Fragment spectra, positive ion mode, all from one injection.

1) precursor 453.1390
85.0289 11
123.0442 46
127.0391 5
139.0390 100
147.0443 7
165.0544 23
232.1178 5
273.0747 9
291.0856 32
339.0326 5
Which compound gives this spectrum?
Tentatively Catechin 7-O-glucopyranoside, OCC1OC(Oc2cc(O)c3c(c2)OC(c2ccc(O)c(O)c2)C(O)C3)C(O)C(O)C1O or a related isomer (C21H24O11, [M+H]+). Likely class: Flavonoids. RT = 148 s.
Fragment ions: 85.0289 C4H5O2+ | 123.0442 C7H7O2+ | 127.0391 C6H7O3+ | 139.0390 C7H7O3+ | 147.0443 C9H7O2+ | 165.0544 C9H9O3+ | 291.0856 C15H15O6+
Ranked candidates for C21H24O11 [M+H]+: 0.37 Catechin 7-O-glucopyranoside, OCC1OC(Oc2cc(O)c3c(c2)OC(c2ccc(O)c(O)c2)C(O)C3)C(O)C(O)C1O | 0.17 Catechin-5-O-glucoside, OCC1OC(Oc2cc(O)cc3c2CC(O)C(c2ccc(O)c(O)c2)O3)C(O)C(O)C1O | 0.07 Catechin 4'-O-glucopyranoside, OCC1OC(Oc2ccc(C3Oc4cc(O)cc(O)c4CC3O)cc2O)C(O)C(O)C1O | 0.05 Catechin 3'-glucoside, OCC1OC(Oc2cc(C3Oc4cc(O)cc(O)c4CC3O)ccc2O)C(O)C(O)C1O | 0.34 none of these

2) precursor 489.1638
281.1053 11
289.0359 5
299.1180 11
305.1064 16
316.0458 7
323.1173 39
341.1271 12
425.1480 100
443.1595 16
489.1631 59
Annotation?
Neutral losses: CH2O2 to 443.1595, CH2O2 + H2O to 425.1480. RT = 183 s

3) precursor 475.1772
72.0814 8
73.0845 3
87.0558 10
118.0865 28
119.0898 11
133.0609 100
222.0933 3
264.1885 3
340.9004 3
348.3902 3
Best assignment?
Fragments with one fitting formula: 118.0865 C5H12NO2+, 87.0558 C3H7N2O+. RT = 114 s

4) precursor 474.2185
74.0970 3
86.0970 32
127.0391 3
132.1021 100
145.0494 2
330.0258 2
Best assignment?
Fragments with one fitting formula: 132.1021 C6H14NO2+, 86.0970 C5H12N+. Tentative formulas, best first: C18H36NO13+ (score 0.67, explains 82%). RT = 117 s

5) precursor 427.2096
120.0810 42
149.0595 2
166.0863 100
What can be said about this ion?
Fragments with one fitting formula: 166.0863 C9H12NO2+, 120.0810 C8H10N+. RT = 120 s

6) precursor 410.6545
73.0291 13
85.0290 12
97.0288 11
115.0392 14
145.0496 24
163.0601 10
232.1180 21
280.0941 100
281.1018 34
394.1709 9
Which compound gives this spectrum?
Fragments with one fitting formula: 163.0601 C6H11O5+, 145.0496 C6H9O4+, 115.0392 C5H7O3+, 97.0288 C5H5O2+, 85.0290 C4H5O2+. RT = 156 s

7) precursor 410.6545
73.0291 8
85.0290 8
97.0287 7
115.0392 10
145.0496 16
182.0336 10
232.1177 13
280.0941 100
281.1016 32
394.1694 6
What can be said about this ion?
Fragments with one fitting formula: 145.0496 C6H9O4+, 115.0392 C5H7O3+, 97.0287 C5H5O2+, 85.0290 C4H5O2+. RT = 123 s

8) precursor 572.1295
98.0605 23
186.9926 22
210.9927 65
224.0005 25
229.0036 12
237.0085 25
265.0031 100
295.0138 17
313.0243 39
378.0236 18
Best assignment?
Fragments with one fitting formula: 98.0605 C5H8NO+. RT = 154 s

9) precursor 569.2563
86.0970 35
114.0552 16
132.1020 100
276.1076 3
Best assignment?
Fragments with one fitting formula: 132.1020 C6H14NO2+, 114.0552 C5H8NO2+, 86.0970 C5H12N+. Tentative formulas, best first: C23H41N2O14+ (score 0.09, explains 90%). RT = 116 s

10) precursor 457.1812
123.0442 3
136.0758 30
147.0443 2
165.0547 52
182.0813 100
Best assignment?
Tentative formulas, best first: C20H29N2O10+ (score 0.70, explains 100%). Top candidate: [M+H]+ of C20H28N2O10. Under C20H29N2O10+: assigned ions: 182.0813 C9H12NO3+, 165.0547 C9H9O3+, 136.0758 C8H10NO+. RT = 136 s

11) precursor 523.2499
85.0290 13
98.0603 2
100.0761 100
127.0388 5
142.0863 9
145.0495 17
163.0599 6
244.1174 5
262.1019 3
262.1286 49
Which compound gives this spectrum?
Fragments with one fitting formula: 145.0495 C6H9O4+, 142.0863 C7H12NO2+, 127.0388 C6H7O3+, 100.0761 C5H10NO+, 85.0290 C4H5O2+. RT = 123 s

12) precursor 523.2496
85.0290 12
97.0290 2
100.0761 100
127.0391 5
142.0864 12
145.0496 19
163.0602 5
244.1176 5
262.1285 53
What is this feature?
The ion at 262.1285 would be the monomer if this is a proton-bound dimer. Tentative formulas, best first: C22H39N2O12+ (score 0.71, explains 97%). Under C22H39N2O12+: peaks explained: 262.1285 C11H20NO6+, 244.1176 C11H18NO5+, 163.0602 C6H11O5+, 145.0496 C6H9O4+, 142.0864 C7H12NO2+, 127.0391 C6H7O3+, 100.0761 C5H10NO+, 85.0290 C4H5O2+. RT = 158 s

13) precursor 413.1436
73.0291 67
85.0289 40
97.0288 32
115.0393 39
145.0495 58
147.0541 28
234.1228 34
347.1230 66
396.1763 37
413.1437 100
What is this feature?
Fragments with one fitting formula: 145.0495 C6H9O4+, 115.0393 C5H7O3+, 97.0288 C5H5O2+, 85.0289 C4H5O2+. RT = 196 s

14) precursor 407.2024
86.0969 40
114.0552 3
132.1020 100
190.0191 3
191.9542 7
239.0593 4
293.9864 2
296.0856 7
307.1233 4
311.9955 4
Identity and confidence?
Fragments with one fitting formula: 132.1020 C6H14NO2+, 86.0969 C5H12N+. Tentative formulas, best first: C17H31N2O9+ (score 0.34, explains 56%). RT = 138 s

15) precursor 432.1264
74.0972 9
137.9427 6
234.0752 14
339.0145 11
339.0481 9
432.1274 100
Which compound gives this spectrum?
Composition C16H27KNO10+; not identified further. This ion alone may not settle the call. RT = 175 s

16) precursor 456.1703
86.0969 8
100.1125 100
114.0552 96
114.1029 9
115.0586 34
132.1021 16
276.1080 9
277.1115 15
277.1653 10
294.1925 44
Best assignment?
Fragments with one fitting formula: 132.1021 C6H14NO2+, 114.1029 C5H12N3+, 114.0552 C5H8NO2+, 100.1125 C6H14N+, 86.0969 C5H12N+. RT = 116 s

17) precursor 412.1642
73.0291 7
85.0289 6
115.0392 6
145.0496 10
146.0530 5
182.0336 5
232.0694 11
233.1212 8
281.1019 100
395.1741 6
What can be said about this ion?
Fragments with one fitting formula: 145.0496 C6H9O4+, 115.0392 C5H7O3+, 85.0289 C4H5O2+. RT = 157 s

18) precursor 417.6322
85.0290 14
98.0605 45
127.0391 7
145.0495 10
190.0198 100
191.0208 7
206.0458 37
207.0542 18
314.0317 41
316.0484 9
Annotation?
Fragments with one fitting formula: 145.0495 C6H9O4+, 127.0391 C6H7O3+, 98.0605 C5H8NO+. RT = 155 s

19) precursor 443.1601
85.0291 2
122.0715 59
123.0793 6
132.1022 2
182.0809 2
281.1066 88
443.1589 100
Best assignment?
Ion formula probably C18H27N4O7S+. RT = 116 s.
Fragment ions: 122.0715 C6H8N3+ | 281.1066 C12H17N4O2S+ | 443.1589 C18H27N4O7S+ precursor
Ranked candidates for C18H26N4O7S [M+H]+: 0.17 Cc1ncc(Cn2c(C)c(CCOC3OC(CO)C(O)C(O)C3O)sc2=O)c(N)n1 (in silico) | 0.83 none of these

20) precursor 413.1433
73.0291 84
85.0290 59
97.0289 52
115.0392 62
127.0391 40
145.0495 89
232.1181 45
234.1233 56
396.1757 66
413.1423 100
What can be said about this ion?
Fragments with one fitting formula: 145.0495 C6H9O4+, 127.0391 C6H7O3+, 115.0392 C5H7O3+, 97.0289 C5H5O2+, 85.0290 C4H5O2+. RT = 161 s

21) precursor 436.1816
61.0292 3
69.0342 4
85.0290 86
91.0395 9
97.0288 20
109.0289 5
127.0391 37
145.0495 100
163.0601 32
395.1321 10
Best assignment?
Tentatively OCC1OC(OC2C(CO)OC(Oc3ccccc3)C(O)C2O)C(O)C(O)C1O or a related isomer (C18H26O11, [M+NH4]+). Likely class: Phenol ethers. RT = 186 s.
Fragment ions: 69.0342 C4H5O+ | 85.0290 C4H5O2+ | 91.0395 C3H7O3+ | 97.0288 C5H5O2+ | 109.0289 C6H5O2+ | 127.0391 C6H7O3+ | 145.0495 C6H9O4+ | 163.0601 C6H11O5+
Ranked candidates for C18H26O11 [M+NH4]+: 0.23 OCC1OC(OC2C(Oc3ccccc3)OC(CO)C(O)C2O)C(O)C(O)C1O | 0.18 OCC1OC(OC2C(CO)OC(Oc3ccccc3)C(O)C2O)C(O)C(O)C1O | 0.59 none of these

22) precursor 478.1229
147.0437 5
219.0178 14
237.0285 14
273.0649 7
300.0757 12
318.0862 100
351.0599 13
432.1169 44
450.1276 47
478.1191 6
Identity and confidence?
Neutral losses: CO to 450.1276, CH2O2 to 432.1169. RT = 164 s

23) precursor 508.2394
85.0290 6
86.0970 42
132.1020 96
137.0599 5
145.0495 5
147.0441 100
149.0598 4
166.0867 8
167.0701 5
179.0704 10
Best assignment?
Fragments with one fitting formula: 166.0867 C9H12NO2+, 137.0599 C8H9O2+, 132.1020 C6H14NO2+, 86.0970 C5H12N+. RT = 116 s

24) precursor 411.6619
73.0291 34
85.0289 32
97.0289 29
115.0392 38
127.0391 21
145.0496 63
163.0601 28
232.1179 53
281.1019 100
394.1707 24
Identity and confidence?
Fragments with one fitting formula: 163.0601 C6H11O5+, 145.0496 C6H9O4+, 127.0391 C6H7O3+, 115.0392 C5H7O3+, 97.0289 C5H5O2+, 85.0289 C4H5O2+. RT = 156 s

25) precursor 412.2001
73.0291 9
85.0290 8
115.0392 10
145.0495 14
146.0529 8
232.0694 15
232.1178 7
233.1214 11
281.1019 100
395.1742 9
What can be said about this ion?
C16H31N2O10+; most likely C16H27NO10 as [M+NH4]+. No structure assigned. Likely class: Organooxygen compounds. What was isolated is the M+1 isotope of that ion. RT = 158 s

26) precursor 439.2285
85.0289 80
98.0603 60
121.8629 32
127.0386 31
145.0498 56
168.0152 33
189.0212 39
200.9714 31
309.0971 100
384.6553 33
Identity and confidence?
Ion formula probably C18H35N2O10+. A better scan would help confirm this. RT = 142 s

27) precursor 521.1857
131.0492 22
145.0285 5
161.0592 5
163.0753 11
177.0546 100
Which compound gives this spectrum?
Ion formula probably C22H33O14+. RT = 178 s.
Fragment ions: 131.0492 C9H7O+ | 145.0285 C9H5O2+ | 161.0592 C10H9O2+ | 163.0753 C10H11O2+ | 177.0546 C10H9O3+

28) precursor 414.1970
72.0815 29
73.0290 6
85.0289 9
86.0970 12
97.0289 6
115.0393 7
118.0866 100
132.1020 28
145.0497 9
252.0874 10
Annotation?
Ion formula probably C16H32NO11+. RT = 115 s.
Fragment ions: 72.0815 C4H10N+ | 73.0290 C3H5O2+ | 85.0289 C4H5O2+ | 86.0970 C5H12N+ | 97.0289 C5H5O2+ | 115.0393 C5H7O3+ | 118.0866 C5H12NO2+ | 132.1020 C6H14NO2+ | 145.0497 C6H9O4+
Ranked candidates: 0.08 NCCCCOC1OC(CO)C(OC2OC(CO)C(O)C(O)C2O)C(O)C1O as [M+H]+ | 0.06 CCC(C)C(=O)OC1OC(COC2OCC(O)C(O)C2O)C(O)C(O)C1O as [M+NH4]+ | 0.86 none of these

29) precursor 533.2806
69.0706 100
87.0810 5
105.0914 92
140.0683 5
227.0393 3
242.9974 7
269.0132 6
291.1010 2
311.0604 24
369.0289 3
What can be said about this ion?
Fragments with one fitting formula: 105.0914 C5H13O2+, 87.0810 C5H11O+. RT = 138 s

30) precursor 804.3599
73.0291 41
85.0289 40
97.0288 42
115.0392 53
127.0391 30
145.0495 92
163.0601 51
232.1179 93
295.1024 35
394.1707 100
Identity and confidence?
C32H58N3O20+; most likely C16H27NO10 as [2M+NH4]+. No structure assigned. Likely class: Organooxygen compounds. This ion alone may not settle the call. RT = 198 s.
Fragment ions: 73.0291 C3H5O2+ | 85.0289 C4H5O2+ | 97.0288 C5H5O2+ | 115.0392 C5H7O3+ | 127.0391 C6H7O3+ | 145.0495 C6H9O4+ | 163.0601 C6H11O5+ | 232.1179 C10H18NO5+ | 295.1024 C11H19O9+ | 394.1707 C16H28NO10+

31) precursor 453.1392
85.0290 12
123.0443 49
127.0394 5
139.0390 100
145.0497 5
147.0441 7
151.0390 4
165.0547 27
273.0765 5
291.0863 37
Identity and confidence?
Tentatively Catechin 7-O-glucopyranoside, OCC1OC(Oc2cc(O)c3c(c2)OC(c2ccc(O)c(O)c2)C(O)C3)C(O)C(O)C1O or a related isomer (C21H24O11, [M+H]+). Likely class: Flavonoids. RT = 117 s.
Fragment ions: 85.0290 C4H5O2+ | 123.0443 C7H7O2+ | 127.0394 C6H7O3+ | 139.0390 C7H7O3+ | 145.0497 C6H9O4+ | 147.0441 C9H7O2+ | 151.0390 C8H7O3+ | 165.0547 C9H9O3+ | 273.0765 C15H13O5+ | 291.0863 C15H15O6+
Ranked candidates for C21H24O11 [M+H]+: 0.38 Catechin 7-O-glucopyranoside, OCC1OC(Oc2cc(O)c3c(c2)OC(c2ccc(O)c(O)c2)C(O)C3)C(O)C(O)C1O | 0.17 Catechin-5-O-glucoside, OCC1OC(Oc2cc(O)cc3c2CC(O)C(c2ccc(O)c(O)c2)O3)C(O)C(O)C1O | 0.07 Catechin 4'-O-glucopyranoside, OCC1OC(Oc2ccc(C3Oc4cc(O)cc(O)c4CC3O)cc2O)C(O)C(O)C1O | 0.05 Catechin 3'-glucoside, OCC1OC(Oc2cc(C3Oc4cc(O)cc(O)c4CC3O)ccc2O)C(O)C(O)C1O | 0.33 none of these

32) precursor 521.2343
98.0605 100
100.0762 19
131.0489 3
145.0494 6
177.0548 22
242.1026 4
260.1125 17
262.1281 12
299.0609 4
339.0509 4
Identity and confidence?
Tentative formulas, best first: C22H37N2O12+ (score 0.71, explains 81%). Under C22H37N2O12+: main product ions: 262.1281 C11H20NO6+, 260.1125 C11H18NO6+, 177.0548 C10H9O3+, 145.0494 C6H9O4+, 100.0762 C5H10NO+, 98.0605 C5H8NO+. RT = 122 s

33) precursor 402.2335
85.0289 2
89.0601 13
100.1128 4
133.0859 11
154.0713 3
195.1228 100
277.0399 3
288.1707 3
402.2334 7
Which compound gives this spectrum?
Tentative formulas, best first: C16H36NO10+ (score 0.67, explains 78%). Top candidate: [M+NH4]+ of C16H32O10. Under C16H36NO10+: peaks explained: 195.1228 C8H19O5+, 133.0859 C6H13O3+, 89.0601 C4H9O2+. RT = 140 s

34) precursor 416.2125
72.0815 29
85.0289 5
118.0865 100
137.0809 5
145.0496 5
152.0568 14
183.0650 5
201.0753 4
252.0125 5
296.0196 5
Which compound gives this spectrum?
Fragments with one fitting formula: 145.0496 C6H9O4+, 137.0809 C5H13O4+, 118.0865 C5H12NO2+. Tentative formulas, best first: C16H34NO11+ (score 0.40, explains 55%). RT = 115 s

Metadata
Species: Kerria japonica
Acquired on: Orbitrap Fusion
Preparation in this study: Methanolic extracts of plant tissue analysed on an Orbitrap Fusion mass spectrometer.
Material: leaf
Extract: methanol
Method: Orbitrap Fusion
Project: Moroidin producing plant extracts
Keywords: moroidin
